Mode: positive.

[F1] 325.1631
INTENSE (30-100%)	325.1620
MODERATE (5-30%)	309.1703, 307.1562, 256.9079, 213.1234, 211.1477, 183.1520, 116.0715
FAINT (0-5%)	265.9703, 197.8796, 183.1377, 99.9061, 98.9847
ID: Best ion formula, uncertain: C15H26NaO6+. A better scan would help confirm this. Retention time: 1.7 min.

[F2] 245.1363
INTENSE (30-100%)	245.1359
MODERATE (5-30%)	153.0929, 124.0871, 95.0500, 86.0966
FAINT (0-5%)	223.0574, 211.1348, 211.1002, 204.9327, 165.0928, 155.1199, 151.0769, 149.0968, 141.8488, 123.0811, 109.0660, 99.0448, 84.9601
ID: Low-mass fragments fit 86.0966 C5H12N+. Possible markers: 86.0966 (leucine or isoleucine immonium). No confident formula. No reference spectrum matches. Retention time: 1.7 min.

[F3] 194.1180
INTENSE (30-100%)	194.1177 [C11H16NO2+ (precursor)], 135.0442 [C8H7O2+]
MODERATE (5-30%)	178.0500, 150.0551 [C8H8NO2+], 136.0477, 113.9638
FAINT (0-5%)	172.9776, 172.9530, 170.9727, 166.0503, 149.9616, 142.9783, 140.0706, 137.0473, 131.9745, 109.9588, 107.0492 [C7H7O+], 95.0492, 93.0700, 89.0598
ID: Ion C11H16NO2+, likely [M+H]+ of C11H15NO2; structure open. Retention time: 1.7 min.

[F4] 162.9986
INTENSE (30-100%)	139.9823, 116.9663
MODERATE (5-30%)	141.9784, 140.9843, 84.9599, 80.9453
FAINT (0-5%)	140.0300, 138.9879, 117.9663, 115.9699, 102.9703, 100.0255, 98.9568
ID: Likely inorganic or metal-containing ion. Retention time: 1.7 min.

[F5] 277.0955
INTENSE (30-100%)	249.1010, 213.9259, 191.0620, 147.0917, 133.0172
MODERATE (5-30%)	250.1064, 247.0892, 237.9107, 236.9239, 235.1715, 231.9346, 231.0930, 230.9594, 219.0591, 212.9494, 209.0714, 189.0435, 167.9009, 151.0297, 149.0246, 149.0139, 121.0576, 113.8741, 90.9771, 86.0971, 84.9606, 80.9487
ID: Likely calcium adduct ion: CaC10H21O6+. A better scan would help confirm this. Retention time: 1.7 min.

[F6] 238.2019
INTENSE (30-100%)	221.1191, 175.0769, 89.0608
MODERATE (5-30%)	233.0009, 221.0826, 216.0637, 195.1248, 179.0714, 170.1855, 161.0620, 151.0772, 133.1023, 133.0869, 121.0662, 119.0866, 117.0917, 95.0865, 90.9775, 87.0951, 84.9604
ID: Best ion formula, uncertain: C11H28NO4+. This spectrum alone may not be enough to confirm it. Some main peaks are unassigned, so the spectrum may be mixed. Retention time: 1.7 min.

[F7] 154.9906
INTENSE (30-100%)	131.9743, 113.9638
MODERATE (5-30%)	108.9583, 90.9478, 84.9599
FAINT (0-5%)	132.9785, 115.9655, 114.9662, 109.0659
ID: Likely inorganic or metal-containing ion. Retention time: 1.6 min.

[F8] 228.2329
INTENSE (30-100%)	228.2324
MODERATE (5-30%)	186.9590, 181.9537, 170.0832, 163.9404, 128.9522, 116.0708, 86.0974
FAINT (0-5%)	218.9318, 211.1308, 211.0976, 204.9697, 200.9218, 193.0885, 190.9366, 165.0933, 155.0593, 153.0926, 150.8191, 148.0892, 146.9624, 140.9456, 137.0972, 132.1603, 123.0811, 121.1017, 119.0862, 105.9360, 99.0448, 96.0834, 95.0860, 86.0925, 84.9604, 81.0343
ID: Best ion formula, uncertain: C14H30NO+. A better scan would help confirm this. Retention time: 1.7 min.

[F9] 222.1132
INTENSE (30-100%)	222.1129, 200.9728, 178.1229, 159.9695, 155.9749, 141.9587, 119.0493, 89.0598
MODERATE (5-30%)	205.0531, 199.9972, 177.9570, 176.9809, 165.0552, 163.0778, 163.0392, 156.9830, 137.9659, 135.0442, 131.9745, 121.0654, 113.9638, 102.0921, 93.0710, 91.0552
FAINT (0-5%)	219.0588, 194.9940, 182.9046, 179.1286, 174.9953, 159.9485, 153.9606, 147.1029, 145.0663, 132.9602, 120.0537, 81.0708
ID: The ion is C12H16NO3+. A better scan would help confirm this. Retention time: 1.7 min.

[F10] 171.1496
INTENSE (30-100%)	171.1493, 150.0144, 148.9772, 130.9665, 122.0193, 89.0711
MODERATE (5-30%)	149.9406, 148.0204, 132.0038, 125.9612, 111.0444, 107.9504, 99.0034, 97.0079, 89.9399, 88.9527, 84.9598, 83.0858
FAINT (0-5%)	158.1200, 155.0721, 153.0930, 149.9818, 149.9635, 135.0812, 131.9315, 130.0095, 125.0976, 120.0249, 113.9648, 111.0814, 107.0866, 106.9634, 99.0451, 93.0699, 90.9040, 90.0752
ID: Best ion formula, uncertain: C9H19N2O+. This spectrum alone may not be enough to confirm it. Some main peaks are unassigned, so the spectrum may be mixed. Retention time: 1.7 min.

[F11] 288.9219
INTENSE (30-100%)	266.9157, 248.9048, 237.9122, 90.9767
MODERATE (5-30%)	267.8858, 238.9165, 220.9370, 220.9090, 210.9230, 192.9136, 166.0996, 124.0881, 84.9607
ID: Likely inorganic or metal-containing ion. Retention time: 1.6 min.

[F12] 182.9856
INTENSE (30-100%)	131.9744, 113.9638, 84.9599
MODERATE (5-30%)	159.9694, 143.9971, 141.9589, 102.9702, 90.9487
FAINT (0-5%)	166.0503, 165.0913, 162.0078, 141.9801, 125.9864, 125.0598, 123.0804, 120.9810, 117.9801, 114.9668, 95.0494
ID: Likely inorganic or metal-containing ion. Retention time: 1.7 min.

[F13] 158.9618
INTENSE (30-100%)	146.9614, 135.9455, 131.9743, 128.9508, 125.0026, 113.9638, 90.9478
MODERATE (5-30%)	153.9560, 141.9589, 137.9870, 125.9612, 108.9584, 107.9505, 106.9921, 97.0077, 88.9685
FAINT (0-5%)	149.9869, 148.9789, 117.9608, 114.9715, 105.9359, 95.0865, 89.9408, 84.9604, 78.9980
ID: Likely inorganic or metal-containing ion. Retention time: 1.6 min.

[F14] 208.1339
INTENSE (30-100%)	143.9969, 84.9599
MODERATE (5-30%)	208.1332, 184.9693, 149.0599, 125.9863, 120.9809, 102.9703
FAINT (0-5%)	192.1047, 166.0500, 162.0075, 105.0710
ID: Best ion formula, uncertain: C12H18NO2+. Some main peaks are unassigned, so the spectrum may be mixed. Retention time: 1.7 min.

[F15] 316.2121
INTENSE (30-100%)	316.2120 [C16H30NO5+ (precursor)], 102.0914 [C5H12NO+]
MODERATE (5-30%)	243.1153, 123.1170 [C9H15+], 103.0955, 86.0975
FAINT (0-5%)	281.1063, 199.1828, 128.1081, 124.1217, 116.0718, 115.0399, 84.0816, 81.0705
ID: Ion C16H30NO5+, likely [M+H]+ of C16H29NO5; structure open. Likely class: Fatty Acyls. Retention time: 1.7 min.
Ranked candidates for C16H29NO5 [M+H]+: COC(=O)CCC(=O)OCCN1C(C)(C)CC(O)CC1(C)C (11%); CC1(C)CC(OC(=O)CCCC(=O)O)CC(C)(C)N1CCO (in silico) (3%); COC(=O)CCC(=O)OC1CC(C)(C)N(CCO)C(C)(C)C1 (in silico) (3%); not listed (83%)

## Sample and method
Organism: Zea mays
Mass spectrometer: Q-Exactive
Preparation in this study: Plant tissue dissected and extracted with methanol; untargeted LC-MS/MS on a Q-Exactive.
Treatment: untreated control
Material: corn plant tissue
Extract: methanol
Data set: Corn-Bacillus Interaction V
